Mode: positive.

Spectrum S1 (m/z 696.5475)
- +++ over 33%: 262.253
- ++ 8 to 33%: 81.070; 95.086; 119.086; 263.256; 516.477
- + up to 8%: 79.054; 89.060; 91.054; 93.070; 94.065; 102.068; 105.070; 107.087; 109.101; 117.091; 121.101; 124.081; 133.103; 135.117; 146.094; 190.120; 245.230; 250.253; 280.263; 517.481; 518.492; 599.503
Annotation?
Low-mass fragments fit 121.101 C9H13+, 119.086 C9H11+, 95.086 C7H11+, 94.065 C6H8N+, 93.070 C7H9+, 81.070 C6H9+. Retention 380 s.

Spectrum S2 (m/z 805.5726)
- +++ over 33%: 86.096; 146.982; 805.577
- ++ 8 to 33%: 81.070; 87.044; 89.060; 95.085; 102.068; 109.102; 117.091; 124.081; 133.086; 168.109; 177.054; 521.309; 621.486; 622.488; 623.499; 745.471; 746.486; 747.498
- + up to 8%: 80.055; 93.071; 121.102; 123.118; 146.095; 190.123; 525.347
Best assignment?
Low-mass fragments fit 133.086 C6H13O3+, 117.091 C6H13O2+, 95.085 C7H11+, 89.060 C4H9O2+, 87.044 C4H7O2+, 86.096 C5H12N+, 81.070 C6H9+. Retention 369 s.

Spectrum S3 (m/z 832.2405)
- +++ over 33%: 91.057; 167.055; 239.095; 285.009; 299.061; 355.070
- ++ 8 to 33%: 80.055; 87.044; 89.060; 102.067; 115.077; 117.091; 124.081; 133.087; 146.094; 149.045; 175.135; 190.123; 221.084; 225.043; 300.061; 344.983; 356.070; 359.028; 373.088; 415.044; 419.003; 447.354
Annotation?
Likely siloxane background ion. (p = 0.95). Retention 377 s.

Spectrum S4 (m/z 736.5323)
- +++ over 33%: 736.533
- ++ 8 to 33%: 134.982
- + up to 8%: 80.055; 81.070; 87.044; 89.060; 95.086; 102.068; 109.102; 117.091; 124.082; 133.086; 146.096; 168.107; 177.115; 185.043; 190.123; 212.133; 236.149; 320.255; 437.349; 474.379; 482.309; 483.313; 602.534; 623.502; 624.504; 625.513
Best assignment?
Best ion formula, uncertain: C40H75NNaO9+. This scan alone may not settle the call. (p = 0.88). Retention 379 s.
Fragment ions: m/z 736.533 precursor; m/z 625.513 C39H70NaO4+ (loss of CH5NO5); m/z 624.504 C33H70NO9+ (loss of C7H5Na); m/z 602.534 C35H72NO6+ (loss of C5H3NaO3); m/z 474.379 C26H52NO6+; m/z 437.349 C23H49O7+; m/z 320.255 C18H35NNaO2+; m/z 236.149 C10H22NO5+; m/z 190.123 C12H16NO+; m/z 185.043 C6H10NaO5+; m/z 146.096 C10H12N+; m/z 117.091 C6H13O2+; m/z 95.086 C7H11+; m/z 87.044 C4H7O2+; m/z 81.070 C6H9+

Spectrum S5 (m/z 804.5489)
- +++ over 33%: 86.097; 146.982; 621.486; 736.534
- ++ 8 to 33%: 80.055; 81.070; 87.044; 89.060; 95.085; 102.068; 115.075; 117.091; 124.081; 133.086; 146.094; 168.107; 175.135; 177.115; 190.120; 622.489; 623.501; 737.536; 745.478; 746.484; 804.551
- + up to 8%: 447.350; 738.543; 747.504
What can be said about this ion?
Tentatively the lipid PC O-36:5;O (C44H80NO8P, [M+Na]+). (p = 0.58). Retention 380 s.
Fragment ions: m/z 804.551 precursor; m/z 746.484 C41H72NaO8P+•; m/z 745.478 C41H71NaO8P+ (loss of C3H9N); m/z 190.120 C10H17NNaO+; m/z 146.982 C2H5NaO4P+; m/z 146.094 C8H13NNa+; m/z 117.091 C6H13O2+; m/z 115.075 C6H11O2+; m/z 95.085 C7H11+; m/z 87.044 C4H7O2+; m/z 86.097 C5H12N+; m/z 81.070 C6H9+

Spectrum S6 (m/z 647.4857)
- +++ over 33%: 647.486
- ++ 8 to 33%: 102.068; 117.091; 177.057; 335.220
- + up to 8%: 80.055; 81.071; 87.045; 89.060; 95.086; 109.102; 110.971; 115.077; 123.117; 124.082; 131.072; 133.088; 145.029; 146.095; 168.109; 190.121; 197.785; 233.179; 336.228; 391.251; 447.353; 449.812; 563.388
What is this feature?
Ion C37H68NaO7+, likely [M+Na]+ of C37H68O7; structure open. This scan alone may not settle the call. (p = 0.75). Retention 378 s.
Fragment ions: m/z 647.486 precursor; m/z 335.220 C18H32NaO4+; m/z 145.029 C9H5O2+; m/z 123.117 C9H15+; m/z 117.091 C6H13O2+; m/z 109.102 C8H13+; m/z 95.086 C7H11+; m/z 87.045 C4H7O2+; m/z 81.071 C6H9+

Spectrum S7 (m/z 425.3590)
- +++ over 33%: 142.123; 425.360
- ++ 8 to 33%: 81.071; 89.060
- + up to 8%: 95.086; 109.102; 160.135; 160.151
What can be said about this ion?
Ion formula C24H50NaO4+; adduct and structure open. This ion alone may not settle the call. Retention 378 s.

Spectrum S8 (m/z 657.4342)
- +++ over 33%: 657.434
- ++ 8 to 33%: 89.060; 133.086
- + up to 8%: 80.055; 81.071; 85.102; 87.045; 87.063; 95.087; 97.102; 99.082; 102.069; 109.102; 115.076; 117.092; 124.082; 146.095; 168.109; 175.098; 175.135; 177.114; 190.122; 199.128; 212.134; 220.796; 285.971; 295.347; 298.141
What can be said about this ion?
Ion formula C37H62NaO8+; adduct and structure open. This ion alone may not settle the call. Retention 370 s.

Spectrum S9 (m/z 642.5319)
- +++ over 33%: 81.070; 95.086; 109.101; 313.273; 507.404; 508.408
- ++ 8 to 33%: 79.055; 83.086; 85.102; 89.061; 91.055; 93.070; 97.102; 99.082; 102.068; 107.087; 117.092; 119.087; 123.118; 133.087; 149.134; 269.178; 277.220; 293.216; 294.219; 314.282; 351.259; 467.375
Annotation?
Best ion formula, uncertain: C37H72NO7+. (p = 0.51). Retention 381 s.
Fragment ions: m/z 467.375 C28H51O5+ (loss of C9H21NO2); m/z 313.273 C19H37O3+; m/z 294.219 C18H30O3+•; m/z 269.178 C18H23NO+•; m/z 109.101 C8H13+; m/z 97.102 C7H13+; m/z 95.086 C7H11+; m/z 93.070 C7H9+; m/z 91.055 C7H7+; m/z 85.102 C6H13+; m/z 83.086 C6H11+; m/z 81.070 C6H9+; m/z 79.055 C6H7+

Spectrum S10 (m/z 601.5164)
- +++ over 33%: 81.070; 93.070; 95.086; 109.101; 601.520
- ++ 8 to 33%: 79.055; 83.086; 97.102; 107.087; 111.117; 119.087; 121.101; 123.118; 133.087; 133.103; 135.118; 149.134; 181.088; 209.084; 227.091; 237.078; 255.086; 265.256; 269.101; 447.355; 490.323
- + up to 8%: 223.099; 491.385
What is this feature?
Best ion formula, uncertain: C39H69O4+. Retention 373 s.
Fragment ions: m/z 601.520 precursor; m/z 121.101 C9H13+; m/z 111.117 C8H15+; m/z 109.101 C8H13+; m/z 95.086 C7H11+; m/z 93.070 C7H9+; m/z 83.086 C6H11+; m/z 81.070 C6H9+; m/z 79.055 C6H7+

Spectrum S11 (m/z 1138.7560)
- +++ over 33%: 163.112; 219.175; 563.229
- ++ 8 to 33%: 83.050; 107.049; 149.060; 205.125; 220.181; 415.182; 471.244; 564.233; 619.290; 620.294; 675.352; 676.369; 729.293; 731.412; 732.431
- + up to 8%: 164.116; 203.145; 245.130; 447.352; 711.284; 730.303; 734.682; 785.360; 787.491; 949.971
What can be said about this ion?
Best ion formula, uncertain: C69H104NO12+. (p = 0.55). Retention 378 s.
Chance of each structure for C69H100O12 [M+NH4]+: CC(C)(C)c1cc(CCC(=O)OC(OC(=O)CCc2cc(C(C)(C)C)c(O)c(C(C)(C)C)c2)(OC(=O)CCc2cc(C(C)(C)C)c(O)c(C(C)(C)C)c2)OC(=O)CCc2cc(C(C)(C)C)c(O)c(C(C)(C)C)c2)cc(C(C)(C)C)c1O: 11%; CC(C)(C)c1cc(CCC(=O)OCC(COC(=O)CCc2cc(C(C)(C)C)c(O)c(C(C)(C)C)c2)(COC(=O)CCc2cc(C(C)(C)C)c(O)c(C(C)(C)C)c2)COC(=O)CCc2cc(C(C)(C)C)c(O)c(C(C)(C)C)c2)ccc1O: 9%; something else: 80%
Fragment ions: m/z 732.431 C40H62NO11+; m/z 731.412 C44H59O9+; m/z 729.293 C41H45O12+; m/z 676.369 C36H54NO11+; m/z 675.352 C40H51O9+; m/z 471.244 C20H39O12+; m/z 415.182 C16H31O12+; m/z 219.175 C15H23O+; m/z 163.112 C11H15O+; m/z 149.060 C9H9O2+; m/z 107.049 C7H7O+; m/z 83.050 C5H7O+

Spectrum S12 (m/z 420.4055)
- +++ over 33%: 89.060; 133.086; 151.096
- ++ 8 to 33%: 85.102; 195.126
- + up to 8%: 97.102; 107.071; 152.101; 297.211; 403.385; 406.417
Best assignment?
Tentatively 2-[2-(2-octadecoxyethoxy)ethoxy]ethanol, CCCCCCCCCCCCCCCCCCOCCOCCOCCO or a related isomer (C24H50O4, [M+NH4]+). (p = 0.65). Retention 378 s.
Chance of each structure for C24H50O4 [M+NH4]+: 2-[2-(2-octadecoxyethoxy)ethoxy]ethanol, CCCCCCCCCCCCCCCCCCOCCOCCOCCO: 65%; CC(C)CCCCCCCCCCCCCCCOCCOCCOCCO (in silico): 3%; something else: 32%
Fragment ions: m/z 151.096 C6H15O4+; m/z 97.102 C7H13+; m/z 85.102 C6H13+

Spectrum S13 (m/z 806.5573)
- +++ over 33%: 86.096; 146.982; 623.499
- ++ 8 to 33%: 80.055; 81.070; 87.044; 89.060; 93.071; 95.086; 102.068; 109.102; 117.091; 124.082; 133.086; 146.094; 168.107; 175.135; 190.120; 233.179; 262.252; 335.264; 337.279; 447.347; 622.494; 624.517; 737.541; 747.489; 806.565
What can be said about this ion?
Low-mass fragments fit 95.086 C7H11+, 89.060 C4H9O2+, 87.044 C4H7O2+, 86.096 C5H12N+, 81.070 C6H9+. Retention 377 s.

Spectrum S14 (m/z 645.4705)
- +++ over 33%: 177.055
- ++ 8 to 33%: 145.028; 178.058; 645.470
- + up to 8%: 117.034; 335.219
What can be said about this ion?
Best ion formula, uncertain: C37H66NaO7+. Retention 380 s.
Fragment ions: m/z 645.470 precursor; m/z 177.055 C10H9O3+; m/z 145.028 C9H5O2+

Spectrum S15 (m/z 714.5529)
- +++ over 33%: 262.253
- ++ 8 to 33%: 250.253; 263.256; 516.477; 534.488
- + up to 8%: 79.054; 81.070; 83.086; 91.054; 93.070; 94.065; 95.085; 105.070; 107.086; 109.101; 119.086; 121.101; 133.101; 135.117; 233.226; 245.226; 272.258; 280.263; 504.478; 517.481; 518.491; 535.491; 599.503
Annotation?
Tentatively the lipid HexCer 34:2;O3 (C40H75NO9, [M+H]+). (p = 0.52). Retention 379 s.
Fragment ions: m/z 534.488 C34H64NO3+ (loss of C6H12O6); m/z 516.477 C34H62NO2+ (loss of C6H14O7); m/z 280.263 C18H34NO+; m/z 272.258 C16H34NO2+; m/z 262.253 C18H32N+; m/z 250.253 C17H32N+; m/z 121.101 C9H13+; m/z 95.085 C7H11+; m/z 94.065 C6H8N+; m/z 93.070 C7H9+; m/z 81.070 C6H9+

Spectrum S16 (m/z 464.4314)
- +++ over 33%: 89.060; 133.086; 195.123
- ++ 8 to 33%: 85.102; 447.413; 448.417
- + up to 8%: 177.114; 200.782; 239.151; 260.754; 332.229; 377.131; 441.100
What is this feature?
Tentatively 2-[2-[2-(2-octadecoxyethoxy)ethoxy]ethoxy]ethanol, CCCCCCCCCCCCCCCCCCOCCOCCOCCOCCO or a related isomer (C26H54O5, [M+NH4]+). (p = 0.65). Retention 377 s.
Chance of each structure for C26H54O5 [M+NH4]+: 2-[2-[2-(2-octadecoxyethoxy)ethoxy]ethoxy]ethanol, CCCCCCCCCCCCCCCCCCOCCOCCOCCOCCO: 65%; something else: 35%
Fragment ions: m/z 195.123 C8H19O5+; m/z 85.102 C6H13+

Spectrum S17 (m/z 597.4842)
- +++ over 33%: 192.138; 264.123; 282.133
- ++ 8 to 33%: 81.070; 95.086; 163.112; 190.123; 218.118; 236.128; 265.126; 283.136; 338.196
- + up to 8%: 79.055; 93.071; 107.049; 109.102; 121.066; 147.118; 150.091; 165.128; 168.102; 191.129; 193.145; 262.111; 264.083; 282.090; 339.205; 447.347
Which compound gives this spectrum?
Best ion formula, uncertain: C39H65O4+. This scan alone may not settle the call. Some main peaks are unassigned, so the spectrum may be mixed. Retention 371 s.

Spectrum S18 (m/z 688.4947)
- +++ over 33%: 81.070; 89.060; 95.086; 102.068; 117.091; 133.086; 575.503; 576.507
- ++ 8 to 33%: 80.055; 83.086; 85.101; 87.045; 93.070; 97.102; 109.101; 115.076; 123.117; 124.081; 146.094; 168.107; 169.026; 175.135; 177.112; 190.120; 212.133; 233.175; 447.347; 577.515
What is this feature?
Best ion formula, uncertain: C37H71NO8P+. Likely class: Glycerophospholipids. This scan alone may not settle the call. (p = 0.82). Retention 370 s.
Fragment ions: m/z 447.347 C28H47O4+; m/z 233.175 C12H25O4+; m/z 175.135 C12H17N+•; m/z 169.026 C4H10O5P+; m/z 123.117 C9H15+; m/z 117.091 C6H13O2+; m/z 115.076 C6H11O2+; m/z 109.101 C8H13+; m/z 95.086 C7H11+; m/z 93.070 C7H9+; m/z 87.045 C4H7O2+; m/z 85.101 C6H13+; m/z 83.086 C6H11+; m/z 81.070 C6H9+

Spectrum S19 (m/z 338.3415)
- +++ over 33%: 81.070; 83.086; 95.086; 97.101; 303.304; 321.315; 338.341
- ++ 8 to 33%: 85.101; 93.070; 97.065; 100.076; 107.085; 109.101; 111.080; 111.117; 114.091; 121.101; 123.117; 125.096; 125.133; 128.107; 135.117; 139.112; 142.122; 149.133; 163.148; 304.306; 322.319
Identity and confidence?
Ion C22H44NO+, likely [M+H]+ of C22H43NO; structure open. Likely class: Fatty Acyls. (p = 0.98). Retention 371 s.
Fragment ions: m/z 338.341 precursor; m/z 321.315 C22H41O+ (loss of NH3); m/z 303.304 C22H39+ (loss of H2O + NH3); m/z 163.148 C12H19+ (loss of C10H25NO); m/z 149.133 C11H17+ (loss of C11H27NO); m/z 142.122 C8H16NO+ (loss of C14H28); m/z 139.112 C9H15O+ (loss of C13H29N); m/z 135.117 C10H15+; m/z 128.107 C7H14NO+; m/z 125.133 C9H17+; m/z 125.096 C8H13O+; m/z 123.117 C9H15+; m/z 121.101 C9H13+; m/z 114.091 C6H12NO+; m/z 111.117 C8H15+; m/z 111.080 C7H11O+; m/z 109.101 C8H13+; m/z 107.085 C8H11+; m/z 100.076 C5H10NO+; m/z 97.101 C7H13+; m/z 97.065 C6H9O+; m/z 95.086 C7H11+; m/z 93.070 C7H9+; m/z 85.101 C6H13+; m/z 83.086 C6H11+; m/z 81.070 C6H9+

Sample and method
Source: Zea mays with Bacillus subtilis
Acquired on: Q-Exactive
Preparation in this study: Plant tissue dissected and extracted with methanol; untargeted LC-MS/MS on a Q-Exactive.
Extract: methanol
Material: corn plant tissue
Treatment: Bacillus subtilis inoculation
Dataset: Corn-Bacillus Interaction V
